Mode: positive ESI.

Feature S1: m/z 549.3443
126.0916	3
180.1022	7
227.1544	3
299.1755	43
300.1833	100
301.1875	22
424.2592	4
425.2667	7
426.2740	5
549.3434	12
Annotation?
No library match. Formula candidates: C32H45N4O4+ (score 0.19, explains 95%). Eluted at 3.8 min.

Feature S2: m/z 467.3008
69.0703	41	C5H9+
81.0701	100	C6H9+
85.0649	44	C5H9O+
93.0699	34	C7H9+
95.0856	40	C7H11+
98.9842	36
99.0805	70	C6H11O+
107.0856	37	C8H11+
133.1014	32	C10H13+
180.1021	59
Identity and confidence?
Tentative composition C26H43O7+. Eluted at 3.8 min.

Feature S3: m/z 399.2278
107.0493	34	C7H7O+
108.0809	13	C7H10N+
150.0916	14	C9H12NO+
168.1021	100	C9H14NO2+
169.1056	9
180.1022	15	C10H14NO2+
274.1440	13	C16H20NO3+ (C7H11NO lost)
275.1755	16	C16H23N2O2+ (C7H8O2 lost)
293.1861	41	C16H25N2O3+ (C7H6O lost)
294.1896	8
What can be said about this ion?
C23H31N2O4+; most likely C23H30N2O4 as [M+H]+. No structure assigned. Eluted at 3.8 min.

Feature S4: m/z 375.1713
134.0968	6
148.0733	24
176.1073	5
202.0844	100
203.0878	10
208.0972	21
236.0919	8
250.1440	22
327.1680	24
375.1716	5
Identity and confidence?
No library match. No formula scored well. Losses from the precursor: CH4S to 327.1680. Low-mass fragments fit 134.0968 C9H12N+. Eluted at 3.8 min.

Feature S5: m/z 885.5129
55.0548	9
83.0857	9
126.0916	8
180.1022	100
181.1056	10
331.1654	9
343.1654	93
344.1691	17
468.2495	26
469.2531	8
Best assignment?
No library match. No formula scored well. Low-mass fragments fit 126.0916 C7H12NO+, 83.0857 C6H11+, 55.0548 C4H7+. Eluted at 3.8 min.

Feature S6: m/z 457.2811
123.0919	22	C7H11N2+
124.0759	3
124.0953	2
126.0916	4
153.1024	3
165.1024	99	C9H13N2O+
166.1057	10
180.1021	100	C10H14NO2+
181.1055	10
305.1860	4	C17H25N2O3+ (C8H12N2O lost)
Annotation?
Tentative composition C25H37N4O4+. Eluted at 3.8 min.

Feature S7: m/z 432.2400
81.0701	19	C6H9+
93.0700	12	C7H9+
95.0856	18	C7H11+
100.0216	14	C4H6NS+
146.0273	100	C5H8NO2S+
180.1022	18	C10H14NO2+
228.1054	30	C11H18NO2S+
293.2110	29	C18H29O3+ (C3H9NO3S lost)
361.2371	12
414.2302	17	C21H36NO5S+ (H2O lost)
What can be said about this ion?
Tentative composition C21H38NO6S+. A better scan would help confirm this. Eluted at 3.8 min.

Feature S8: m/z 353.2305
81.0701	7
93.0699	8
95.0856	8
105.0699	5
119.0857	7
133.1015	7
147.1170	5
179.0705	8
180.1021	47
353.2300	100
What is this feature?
Tentative composition C18H34NaO5+. A better scan would help confirm this. Eluted at 3.9 min.

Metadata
Species: Homo sapiens
Instrument: Q Exactive
Preparation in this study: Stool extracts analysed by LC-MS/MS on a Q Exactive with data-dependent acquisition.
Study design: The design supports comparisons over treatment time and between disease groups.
Run details: material: feces; clinical group: ulcerative colitis; time: week 14
Dataset: Untargeted Metabolomics Samples UCSD
